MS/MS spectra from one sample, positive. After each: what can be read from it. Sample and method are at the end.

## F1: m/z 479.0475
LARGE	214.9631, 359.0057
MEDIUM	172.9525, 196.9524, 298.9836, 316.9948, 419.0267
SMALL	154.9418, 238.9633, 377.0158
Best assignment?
Likely inorganic or metal-containing ion. A better scan would help confirm this. (p = 0.70). RT = 15 s

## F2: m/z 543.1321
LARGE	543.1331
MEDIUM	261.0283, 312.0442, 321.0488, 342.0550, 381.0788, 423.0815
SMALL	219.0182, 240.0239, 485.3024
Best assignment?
The ion is C21H28NaO15+. A better scan would help confirm this. RT = 15 s

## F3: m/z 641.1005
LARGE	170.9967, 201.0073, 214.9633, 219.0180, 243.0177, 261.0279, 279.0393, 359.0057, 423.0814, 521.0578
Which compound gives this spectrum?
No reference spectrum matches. No formula scored well. RT = 17 s

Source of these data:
Organism: Mus musculus
Instrument: Q Exactive
Material: stomach
Extract: methanol-water (1:1)
Method: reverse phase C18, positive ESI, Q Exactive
Study: ABX 3D Mouse Plates 1-16
